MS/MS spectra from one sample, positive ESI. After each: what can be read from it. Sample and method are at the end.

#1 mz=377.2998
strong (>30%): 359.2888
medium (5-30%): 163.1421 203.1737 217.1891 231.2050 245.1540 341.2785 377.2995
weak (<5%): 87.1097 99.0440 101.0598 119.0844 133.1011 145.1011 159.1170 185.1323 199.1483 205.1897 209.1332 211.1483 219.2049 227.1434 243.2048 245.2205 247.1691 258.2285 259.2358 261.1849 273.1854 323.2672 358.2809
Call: Mass differences fit H2O to 359.2888. Formula candidates: C19H41N2O5+ 0.23. Observed at 3.6 min.

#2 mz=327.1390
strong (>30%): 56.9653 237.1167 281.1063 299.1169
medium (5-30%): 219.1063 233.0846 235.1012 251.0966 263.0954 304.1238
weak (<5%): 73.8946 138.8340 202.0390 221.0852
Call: Reads as calcium adduct ion (CaC17H23N2O2+). Confidence 0.66. Observed at 4.5 min.

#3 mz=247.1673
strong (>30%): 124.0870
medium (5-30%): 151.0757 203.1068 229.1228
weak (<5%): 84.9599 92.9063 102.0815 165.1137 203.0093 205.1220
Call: Ion formula C12H19N6+; adduct and structure open. This scan alone may not settle the call. Confidence 0.90. Observed at 2.9 min.
Peak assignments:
  124.0870 C6H10N3+

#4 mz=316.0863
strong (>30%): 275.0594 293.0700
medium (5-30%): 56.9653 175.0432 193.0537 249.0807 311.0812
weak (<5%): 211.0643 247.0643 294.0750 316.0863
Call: Reads as calcium adduct ion (CaC15H18NO4+). Confidence 0.67. Observed at 2.4 min.

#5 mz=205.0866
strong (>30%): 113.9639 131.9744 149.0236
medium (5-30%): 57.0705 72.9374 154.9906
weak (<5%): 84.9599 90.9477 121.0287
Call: Ion formula C12H13O3+; adduct and structure open. Some main peaks are unassigned, so the spectrum may be mixed. Observed at 5.9 min.

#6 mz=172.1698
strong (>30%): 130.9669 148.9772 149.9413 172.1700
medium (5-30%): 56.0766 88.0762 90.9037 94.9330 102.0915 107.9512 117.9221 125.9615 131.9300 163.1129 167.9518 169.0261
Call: Likely formula C10H21NO ([M+H]+, ion C10H22NO+). Some main peaks are unassigned, so the spectrum may be mixed. Observed at 3.8 min.

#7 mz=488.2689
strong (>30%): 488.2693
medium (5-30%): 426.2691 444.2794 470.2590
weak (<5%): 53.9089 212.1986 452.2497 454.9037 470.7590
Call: Mass differences fit H2O to 470.2590, CO2 to 444.2794. Formula candidates: C20H42NO12+ 0.64. If right, neutral C20H41NO12, [M+H]+. If C20H42NO12+: main product ions: 470.2590 C20H40NO11+, 452.2497 C20H38NO10+, 444.2794 C19H42NO10+, 426.2691 C19H40NO9+. Observed at 3.8 min.

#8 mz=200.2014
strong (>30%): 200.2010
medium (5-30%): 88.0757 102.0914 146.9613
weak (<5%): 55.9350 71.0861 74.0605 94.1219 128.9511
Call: Tentatively Dodecanamide, CCCCCCCCCCCC(N)=O or a related isomer (C12H25NO, [M+H]+). This scan alone may not settle the call. Confidence 0.58. Observed at 4.9 min.
Chance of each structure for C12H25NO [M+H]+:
  Dodecanamide, CCCCCCCCCCCC(N)=O (0.58)
  none of these (0.42)
Peak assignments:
  71.0861 C5H11+
  74.0605 C3H8NO+
  88.0757 C4H10NO+
  102.0914 C5H12NO+ loss of C7H14
  200.2010 C12H26NO+ precursor

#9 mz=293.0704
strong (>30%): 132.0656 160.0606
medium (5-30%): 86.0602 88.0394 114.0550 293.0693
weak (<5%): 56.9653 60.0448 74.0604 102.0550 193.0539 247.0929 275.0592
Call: By mass alone: 114.0550 C5H8NO2+, 88.0394 C3H6NO2+, 86.0602 C4H8NO+. Observed at 2.5 min.

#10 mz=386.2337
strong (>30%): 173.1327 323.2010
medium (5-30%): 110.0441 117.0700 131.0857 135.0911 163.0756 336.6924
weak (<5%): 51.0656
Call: [M+NH4]+ of C23H28O4; best candidate, uncertain: CC(C(=O)O)c1ccc(CCCCCc2ccc(C(C)C(=O)O)cc2)cc1. Confidence 0.53. Observed at 4.9 min.
Chance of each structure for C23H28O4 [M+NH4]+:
  CC(C(=O)O)c1ccc(CCCCCc2ccc(C(C)C(=O)O)cc2)cc1 (0.53)
  2-[4-[7-[4-(carboxymethyl)phenyl]heptyl]phenyl]acetic acid, O=C(O)Cc1ccc(CCCCCCCc2ccc(CC(=O)O)cc2)cc1 (0.09)
  CC(C(=O)O)c1ccc(CC(C)(C)Cc2ccc(C(C)C(=O)O)cc2)cc1 (0.05)
  none of these (0.33)
Peak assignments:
  117.0700 C9H9+
  131.0857 C10H11+
  163.0756 C10H11O2+
  173.1327 C13H17+
  323.2010 C22H27O2+ loss of CH5NO2

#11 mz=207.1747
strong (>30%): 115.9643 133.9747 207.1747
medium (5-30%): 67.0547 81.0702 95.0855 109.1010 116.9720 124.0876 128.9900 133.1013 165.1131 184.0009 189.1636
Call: Likely formula C14H22O ([M+H]+, ion C14H23O+). Some main peaks are unassigned, so the spectrum may be mixed. Observed at 6.5 min.

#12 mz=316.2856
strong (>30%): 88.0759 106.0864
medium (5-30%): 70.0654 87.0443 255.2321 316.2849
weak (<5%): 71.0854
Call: Likely N,N-bis(2-hydroxyethyl)tetradecanamide, CCCCCCCCCCCCCC(=O)N(CCO)CCO or a close isomer (C18H37NO3, [M+H]+). Likely class: Fatty Acyls. Confidence 0.73. Observed at 5.4 min.
Chance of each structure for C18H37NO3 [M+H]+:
  N,N-bis(2-hydroxyethyl)tetradecanamide, CCCCCCCCCCCCCC(=O)N(CCO)CCO (0.73)
  none of these (0.27)
Peak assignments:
  70.0654 C4H8N+
  71.0854 C5H11+
  87.0443 C4H7O2+
  88.0759 C4H10NO+
  106.0864 C4H12NO2+
  255.2321 C16H31O2+ loss of C2H7NO
  316.2849 C18H38NO3+ precursor

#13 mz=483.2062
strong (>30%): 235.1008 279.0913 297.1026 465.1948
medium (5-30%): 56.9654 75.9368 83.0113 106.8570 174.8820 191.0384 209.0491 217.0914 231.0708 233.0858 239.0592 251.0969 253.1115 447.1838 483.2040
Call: Mass differences fit H2O to 465.1948, 2 H2O to 447.1838. Formula candidates: C24H37O6P2+ 0.44. Observed at 2.4 min.

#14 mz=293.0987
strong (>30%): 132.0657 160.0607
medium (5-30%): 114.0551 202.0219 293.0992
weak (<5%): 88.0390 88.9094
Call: [M+H]+ of C10H16N2O8; best candidate, uncertain: EDTA, O=C(O)CN(CCN(CC(=O)O)CC(=O)O)CC(=O)O. Likely class: Carboxylic acids and derivatives. Confidence 0.63. Observed at 4.7 min.
Chance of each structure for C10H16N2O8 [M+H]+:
  EDTA, O=C(O)CN(CCN(CC(=O)O)CC(=O)O)CC(=O)O (0.63)
  none of these (0.37)
Peak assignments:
  88.0390 C3H6NO2+
  114.0551 C5H8NO2+
  132.0657 C5H10NO3+
  160.0607 C6H10NO4+
  293.0992 C10H17N2O8+ precursor

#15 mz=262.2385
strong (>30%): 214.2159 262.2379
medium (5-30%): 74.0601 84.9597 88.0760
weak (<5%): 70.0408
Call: Best ion formula, uncertain: C14H32NO3+. Confidence 0.52. Observed at 2.9 min.
Peak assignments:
  74.0601 C3H8NO+
  88.0760 C4H10NO+
  214.2159 C13H28NO+ loss of CH4O2
  262.2379 C14H32NO3+ precursor

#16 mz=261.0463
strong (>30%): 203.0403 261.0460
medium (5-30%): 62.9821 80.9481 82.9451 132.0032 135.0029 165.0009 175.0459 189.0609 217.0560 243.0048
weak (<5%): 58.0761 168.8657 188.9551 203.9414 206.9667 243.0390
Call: Mass differences fit CO2 to 217.0560, C3H2O3 to 175.0459, C5H7NO3 to 132.0032. Observed at 0.3 min.

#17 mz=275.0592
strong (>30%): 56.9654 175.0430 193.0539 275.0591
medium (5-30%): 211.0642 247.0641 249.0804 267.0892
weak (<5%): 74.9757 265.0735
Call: Reads as calcium adduct ion (CaC13H15O4+). Confidence 0.83. Observed at 2.5 min.

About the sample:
Species: Homo sapiens
MS platform: Q Exactive
Study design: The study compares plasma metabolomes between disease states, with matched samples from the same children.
Material: blood plasma
Method: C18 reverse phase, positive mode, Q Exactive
Clinical group: other illness (unspecified)
Extract: methanol-water 4:1
Project: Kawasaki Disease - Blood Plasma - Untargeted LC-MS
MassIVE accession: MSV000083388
